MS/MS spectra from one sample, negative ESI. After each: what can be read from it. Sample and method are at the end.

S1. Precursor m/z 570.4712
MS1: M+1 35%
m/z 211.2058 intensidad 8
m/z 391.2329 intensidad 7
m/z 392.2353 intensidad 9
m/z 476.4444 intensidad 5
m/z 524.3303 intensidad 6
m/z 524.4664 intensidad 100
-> Ion formula probably C33H64NO6-. Retention time: 5.9 min. Energy setting: 35.
Peak assignments: 524.4664 C32H62NO4- (CH2O2 lost); 476.4444 C31H58NO2- (C2H6O4 lost); 211.2058 C14H27O-

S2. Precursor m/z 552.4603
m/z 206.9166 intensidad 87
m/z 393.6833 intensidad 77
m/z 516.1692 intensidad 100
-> Ion formula probably C33H62NO5-. A better scan would help confirm this. Much of the strong signal is not assigned to this ion. Retention time: 5.9 min. Energy setting: 35.

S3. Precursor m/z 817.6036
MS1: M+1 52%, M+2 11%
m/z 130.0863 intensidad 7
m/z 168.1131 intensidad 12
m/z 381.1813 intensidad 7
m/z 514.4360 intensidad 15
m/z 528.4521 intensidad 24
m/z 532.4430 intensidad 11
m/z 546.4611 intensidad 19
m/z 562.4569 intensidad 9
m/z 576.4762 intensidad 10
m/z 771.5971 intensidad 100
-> Losses from the precursor: CH2O2 to 771.5971. No formula scored well. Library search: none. Retention time: 5.9 min. Energy setting: 35.

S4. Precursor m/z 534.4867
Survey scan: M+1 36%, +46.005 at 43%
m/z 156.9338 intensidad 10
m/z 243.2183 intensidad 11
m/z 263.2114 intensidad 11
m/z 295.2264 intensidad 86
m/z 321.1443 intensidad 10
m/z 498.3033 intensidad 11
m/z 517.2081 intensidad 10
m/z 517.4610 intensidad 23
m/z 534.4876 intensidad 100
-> Ion formula probably C34H64NO3-. A better scan would help confirm this. Retention time: 5.9 min. Energy setting: 35.
Peak assignments: 534.4876 C34H64NO3- precursor; 517.4610 C34H61O3- (NH3 lost); 295.2264 C18H31O3-

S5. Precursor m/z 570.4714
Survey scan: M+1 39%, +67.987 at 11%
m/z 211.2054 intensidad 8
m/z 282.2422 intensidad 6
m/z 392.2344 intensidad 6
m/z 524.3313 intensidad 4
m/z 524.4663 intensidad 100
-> Ion formula probably C33H64NO6-. Retention time: 5.9 min. Energy setting: 35.
Peak assignments: 524.4663 C32H62NO4- (CH2O2 lost); 282.2422 C17H32NO2-; 211.2054 C14H27O-

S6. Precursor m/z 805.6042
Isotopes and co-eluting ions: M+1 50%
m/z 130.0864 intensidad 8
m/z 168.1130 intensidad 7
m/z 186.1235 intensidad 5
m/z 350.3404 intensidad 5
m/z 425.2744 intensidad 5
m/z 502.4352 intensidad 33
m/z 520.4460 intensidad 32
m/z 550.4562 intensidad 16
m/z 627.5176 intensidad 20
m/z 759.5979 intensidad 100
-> Losses from the precursor: CH2O2 to 759.5979. No formula scored well. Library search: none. Retention time: 5.9 min. Energy setting: 35.

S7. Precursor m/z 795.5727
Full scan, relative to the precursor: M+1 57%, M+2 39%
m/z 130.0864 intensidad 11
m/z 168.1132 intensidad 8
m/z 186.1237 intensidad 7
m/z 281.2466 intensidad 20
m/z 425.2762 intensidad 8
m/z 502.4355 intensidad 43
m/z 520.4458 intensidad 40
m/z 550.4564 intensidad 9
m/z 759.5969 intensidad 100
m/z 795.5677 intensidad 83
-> No formula scored well. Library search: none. Retention time: 6.0 min. Energy setting: 35.

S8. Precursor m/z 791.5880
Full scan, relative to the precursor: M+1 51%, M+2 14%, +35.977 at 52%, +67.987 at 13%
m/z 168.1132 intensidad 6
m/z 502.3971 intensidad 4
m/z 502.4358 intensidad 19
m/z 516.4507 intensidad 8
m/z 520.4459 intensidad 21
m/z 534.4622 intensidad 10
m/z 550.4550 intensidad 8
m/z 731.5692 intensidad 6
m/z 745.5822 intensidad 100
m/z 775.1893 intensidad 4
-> Losses from the precursor: CH2O2 to 745.5822. No formula scored well. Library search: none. Retention time: 6.0 min. Energy setting: 35.

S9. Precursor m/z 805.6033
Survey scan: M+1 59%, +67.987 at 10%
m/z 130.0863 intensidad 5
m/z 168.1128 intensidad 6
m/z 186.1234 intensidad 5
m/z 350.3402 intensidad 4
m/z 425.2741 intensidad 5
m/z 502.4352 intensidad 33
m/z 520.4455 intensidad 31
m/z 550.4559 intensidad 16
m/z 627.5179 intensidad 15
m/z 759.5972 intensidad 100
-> Losses from the precursor: CH2O2 to 759.5972. No formula scored well. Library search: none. Retention time: 6.0 min. Energy setting: 35.

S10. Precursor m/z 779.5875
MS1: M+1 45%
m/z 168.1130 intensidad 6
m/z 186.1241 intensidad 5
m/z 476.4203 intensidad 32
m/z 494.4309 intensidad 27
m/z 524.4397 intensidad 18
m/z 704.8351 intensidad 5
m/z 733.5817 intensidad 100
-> Losses from the precursor: CH2O2 to 733.5817. No formula scored well. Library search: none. Retention time: 6.0 min. Energy setting: 35.

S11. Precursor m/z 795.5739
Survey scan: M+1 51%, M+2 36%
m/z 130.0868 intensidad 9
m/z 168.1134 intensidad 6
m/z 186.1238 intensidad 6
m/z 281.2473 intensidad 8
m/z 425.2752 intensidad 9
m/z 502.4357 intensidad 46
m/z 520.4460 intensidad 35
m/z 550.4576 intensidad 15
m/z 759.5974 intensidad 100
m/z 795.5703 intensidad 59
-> Losses from the precursor: HCl to 759.5974. No formula scored well. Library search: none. Retention time: 6.0 min. Energy setting: 35.

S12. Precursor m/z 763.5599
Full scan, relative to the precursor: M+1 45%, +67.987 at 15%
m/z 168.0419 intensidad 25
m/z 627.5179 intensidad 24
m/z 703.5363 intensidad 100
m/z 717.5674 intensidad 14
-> Ion formula probably C40H80N2O9P-. A better scan would help confirm this. Retention time: 6.0 min. Energy setting: 35.
Peak assignments: 703.5363 C38H76N2O7P- (C2H4O2 lost); 168.0419 C4H11NO4P-

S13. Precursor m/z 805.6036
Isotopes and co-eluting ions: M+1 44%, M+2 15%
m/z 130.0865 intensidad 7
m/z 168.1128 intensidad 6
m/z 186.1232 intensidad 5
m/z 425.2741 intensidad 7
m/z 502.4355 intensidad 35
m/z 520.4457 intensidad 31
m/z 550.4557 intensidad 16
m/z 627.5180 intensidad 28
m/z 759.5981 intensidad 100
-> Losses from the precursor: CH2O2 to 759.5981. No formula scored well. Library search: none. Retention time: 6.0 min. Energy setting: 35.

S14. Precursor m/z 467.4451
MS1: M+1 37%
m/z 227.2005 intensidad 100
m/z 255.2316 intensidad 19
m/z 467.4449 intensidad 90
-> C30H59O3-; most likely C30H60O3 as [M-H]-. No structure assigned. Likely class: Fatty Acyls. Retention time: 6.0 min. Energy setting: 35.
Ranked candidates for C30H60O3 [M-H]-: 16-hydroxyhexadecyl tetradecanoate, CCCCCCCCCCCCCC(=O)OCCCCCCCCCCCCCCCCO, p=7%; 2-hydroxyhexadecyl tetradecanoate, CCCCCCCCCCCCCCC(O)COC(=O)CCCCCCCCCCCCC, p=4%; none of these, p=89%
Peak assignments: 467.4449 C30H59O3- precursor; 255.2316 C16H31O2-; 227.2005 C14H27O2-

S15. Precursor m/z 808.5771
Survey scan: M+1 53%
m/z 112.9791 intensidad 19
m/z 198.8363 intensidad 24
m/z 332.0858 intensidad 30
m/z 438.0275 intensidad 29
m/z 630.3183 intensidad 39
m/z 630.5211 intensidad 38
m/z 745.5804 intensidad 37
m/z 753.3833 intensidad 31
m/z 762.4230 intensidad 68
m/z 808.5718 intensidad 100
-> Ion formula probably C42H82NO13-. This ion alone may not settle the call. Retention time: 6.1 min. Energy setting: 35.

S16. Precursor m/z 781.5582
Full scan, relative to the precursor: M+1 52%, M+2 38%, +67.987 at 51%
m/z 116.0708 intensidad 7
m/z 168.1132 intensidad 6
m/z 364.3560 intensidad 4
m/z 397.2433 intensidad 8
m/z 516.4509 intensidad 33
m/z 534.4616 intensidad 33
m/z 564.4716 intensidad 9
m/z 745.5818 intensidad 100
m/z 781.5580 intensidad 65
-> Losses from the precursor: HCl to 745.5818. No formula scored well. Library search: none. Retention time: 6.1 min. Energy setting: 35.

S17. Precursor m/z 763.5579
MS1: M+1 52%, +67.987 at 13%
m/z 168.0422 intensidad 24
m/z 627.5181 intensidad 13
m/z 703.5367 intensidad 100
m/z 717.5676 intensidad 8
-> Ion formula probably C40H80N2O9P-. A better scan would help confirm this. Retention time: 6.1 min. Energy setting: 35.
Peak assignments: 703.5367 C38H76N2O7P- (C2H4O2 lost); 168.0422 C4H11NO4P-

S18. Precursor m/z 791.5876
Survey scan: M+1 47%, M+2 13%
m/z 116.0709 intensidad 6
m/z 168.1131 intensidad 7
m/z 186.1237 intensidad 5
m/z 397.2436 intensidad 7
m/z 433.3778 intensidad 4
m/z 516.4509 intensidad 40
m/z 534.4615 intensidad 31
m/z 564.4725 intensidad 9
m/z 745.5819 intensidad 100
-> Losses from the precursor: CH2O2 to 745.5819. No formula scored well. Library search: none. Retention time: 6.1 min. Energy setting: 35.

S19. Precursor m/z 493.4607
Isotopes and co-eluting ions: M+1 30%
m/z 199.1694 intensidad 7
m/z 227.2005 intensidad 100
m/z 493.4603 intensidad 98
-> C32H61O3-; most likely C32H62O3 as [M-H]-. No structure assigned. A better scan would help confirm this. Retention time: 6.1 min. Energy setting: 35.
Ranked candidates for C32H62O3 [M-H]-: 14-hydroxytetradecyl (Z)-octadec-9-enoate, CCCCCCCCC=CCCCCCCCC(=O)OCCCCCCCCCCCCCCO, p=19%; none of these, p=81%
Peak assignments: 493.4603 C32H61O3- precursor; 227.2005 C14H27O2-; 199.1694 C12H23O2-

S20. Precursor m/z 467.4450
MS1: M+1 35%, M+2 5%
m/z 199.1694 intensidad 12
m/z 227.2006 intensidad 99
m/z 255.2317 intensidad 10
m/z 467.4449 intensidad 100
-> C30H59O3-; most likely C30H60O3 as [M-H]-. No structure assigned. Retention time: 6.1 min. Energy setting: 35.
Ranked candidates for C30H60O3 [M-H]-: 16-hydroxyhexadecyl tetradecanoate, CCCCCCCCCCCCCC(=O)OCCCCCCCCCCCCCCCCO, p=7%; 2-hydroxyhexadecyl tetradecanoate, CCCCCCCCCCCCCCC(O)COC(=O)CCCCCCCCCCCCC, p=4%; none of these, p=89%
Peak assignments: 467.4449 C30H59O3- precursor; 255.2317 C16H31O2-; 227.2006 C14H27O2-; 199.1694 C12H23O2-

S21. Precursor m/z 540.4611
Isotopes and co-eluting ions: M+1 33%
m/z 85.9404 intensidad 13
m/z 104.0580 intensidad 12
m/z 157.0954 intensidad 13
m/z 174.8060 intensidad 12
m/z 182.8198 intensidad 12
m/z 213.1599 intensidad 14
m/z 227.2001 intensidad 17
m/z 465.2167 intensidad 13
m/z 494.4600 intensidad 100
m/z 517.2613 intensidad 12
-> Ion formula probably C32H62NO5-. Retention time: 6.2 min. Energy setting: 35.

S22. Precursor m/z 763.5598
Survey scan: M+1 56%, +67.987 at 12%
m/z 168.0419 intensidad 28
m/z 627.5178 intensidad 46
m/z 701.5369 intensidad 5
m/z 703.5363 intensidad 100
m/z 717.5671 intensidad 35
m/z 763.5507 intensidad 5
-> Ion formula probably C40H80N2O9P-. A better scan would help confirm this. Retention time: 6.2 min. Energy setting: 35.
Peak assignments: 763.5507 C40H80N2O9P- precursor; 703.5363 C38H76N2O7P- (C2H4O2 lost); 168.0419 C4H11NO4P-

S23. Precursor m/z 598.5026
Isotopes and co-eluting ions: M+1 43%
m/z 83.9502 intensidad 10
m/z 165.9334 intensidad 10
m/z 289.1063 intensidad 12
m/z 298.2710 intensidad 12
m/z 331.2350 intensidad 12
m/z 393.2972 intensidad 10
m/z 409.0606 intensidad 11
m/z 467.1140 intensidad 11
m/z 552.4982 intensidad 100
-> Ion formula probably C35H68NO6-. Retention time: 6.2 min. Energy setting: 35.
Peak assignments: 552.4982 C34H66NO4- (CH2O2 lost)

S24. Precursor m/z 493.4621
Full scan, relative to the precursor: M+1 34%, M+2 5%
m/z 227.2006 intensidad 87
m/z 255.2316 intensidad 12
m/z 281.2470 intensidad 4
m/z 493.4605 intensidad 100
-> Ion formula probably C32H61O3-. Retention time: 6.2 min. Energy setting: 35.
Ranked candidates for C32H62O3 [M-H]-: [(Z,12R)-12-hydroxyoctadec-9-enyl] tetradecanoate, CCCCCCCCCCCCCC(=O)OCCCCCCCCC=CCC(O)CCCCCC, p=42%; 14-hydroxytetradecyl (Z)-octadec-9-enoate, CCCCCCCCC=CCCCCCCCC(=O)OCCCCCCCCCCCCCCO, p=4%; none of these, p=54%
Peak assignments: 493.4605 C32H61O3- precursor; 281.2470 C18H33O2-; 255.2316 C16H31O2-; 227.2006 C14H27O2-

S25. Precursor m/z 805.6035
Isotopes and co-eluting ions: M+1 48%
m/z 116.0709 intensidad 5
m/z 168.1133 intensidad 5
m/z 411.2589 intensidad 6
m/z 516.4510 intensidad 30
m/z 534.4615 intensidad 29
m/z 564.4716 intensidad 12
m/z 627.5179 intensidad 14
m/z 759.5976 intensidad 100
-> Ion formula probably C45H81N4O8-. Retention time: 6.2 min. Energy setting: 35.
Peak assignments: 759.5976 C44H79N4O6- (CH2O2 lost); 564.4716 C33H62N3O4-; 534.4615 C32H60N3O3-; 516.4510 C32H58N3O2-; 411.2589 C20H35N4O5-; 168.1133 C8H14N3O-; 116.0709 C5H10NO2-

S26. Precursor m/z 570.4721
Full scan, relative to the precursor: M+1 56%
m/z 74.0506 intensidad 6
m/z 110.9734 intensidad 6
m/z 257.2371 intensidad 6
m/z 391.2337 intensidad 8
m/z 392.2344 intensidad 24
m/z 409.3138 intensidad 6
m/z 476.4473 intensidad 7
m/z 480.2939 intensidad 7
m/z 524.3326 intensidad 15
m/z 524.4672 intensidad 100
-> Ion formula probably C33H64NO6-. Retention time: 6.2 min. Energy setting: 35.
Peak assignments: 524.4672 C32H62NO4- (CH2O2 lost)

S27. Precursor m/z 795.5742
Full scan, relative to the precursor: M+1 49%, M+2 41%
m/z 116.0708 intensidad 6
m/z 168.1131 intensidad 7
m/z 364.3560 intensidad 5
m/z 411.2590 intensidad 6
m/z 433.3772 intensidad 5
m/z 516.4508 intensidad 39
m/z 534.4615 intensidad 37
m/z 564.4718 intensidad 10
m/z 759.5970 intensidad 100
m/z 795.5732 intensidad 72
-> Losses from the precursor: HCl to 759.5970. No formula scored well. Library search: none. Retention time: 6.2 min. Energy setting: 35.

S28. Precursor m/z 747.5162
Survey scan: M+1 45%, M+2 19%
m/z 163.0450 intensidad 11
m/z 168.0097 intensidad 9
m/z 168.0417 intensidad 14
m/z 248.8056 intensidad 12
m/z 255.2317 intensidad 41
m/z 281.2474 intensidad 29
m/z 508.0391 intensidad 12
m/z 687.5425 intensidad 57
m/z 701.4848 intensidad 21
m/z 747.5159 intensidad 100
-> Ion formula probably C40H76O10P-. Retention time: 6.2 min. Energy setting: 35.

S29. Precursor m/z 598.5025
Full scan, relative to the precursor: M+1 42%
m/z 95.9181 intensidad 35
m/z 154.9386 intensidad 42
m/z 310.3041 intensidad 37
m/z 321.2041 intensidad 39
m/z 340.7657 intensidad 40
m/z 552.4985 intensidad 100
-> Ion formula probably C35H68NO6-. Much of the strong signal is not assigned to this ion. Retention time: 6.2 min. Energy setting: 35.

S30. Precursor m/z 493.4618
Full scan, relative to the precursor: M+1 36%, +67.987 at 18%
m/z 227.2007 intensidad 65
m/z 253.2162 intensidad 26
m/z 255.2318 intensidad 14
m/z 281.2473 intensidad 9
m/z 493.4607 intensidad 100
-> Ion formula probably C32H61O3-. Retention time: 6.2 min. Energy setting: 35.
Ranked candidates for C32H62O3 [M-H]-: [(Z,12R)-12-hydroxyoctadec-9-enyl] tetradecanoate, CCCCCCCCCCCCCC(=O)OCCCCCCCCC=CCC(O)CCCCCC, p=42%; 14-hydroxytetradecyl (Z)-octadec-9-enoate, CCCCCCCCC=CCCCCCCCC(=O)OCCCCCCCCCCCCCCO, p=4%; none of these, p=54%
Peak assignments: 493.4607 C32H61O3- precursor; 281.2473 C18H33O2-; 255.2318 C16H31O2-; 253.2162 C16H29O2-; 227.2007 C14H27O2-

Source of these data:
Source: Homo sapiens
MS platform: Obitrap ID-X Tribrid
This injection: material: tibial bone; clinical group: deceased body donor; time: 872 days post-mortem; method: HILIC, negative ESI, metabolomics; decomposition stage: Skeletonised
Title: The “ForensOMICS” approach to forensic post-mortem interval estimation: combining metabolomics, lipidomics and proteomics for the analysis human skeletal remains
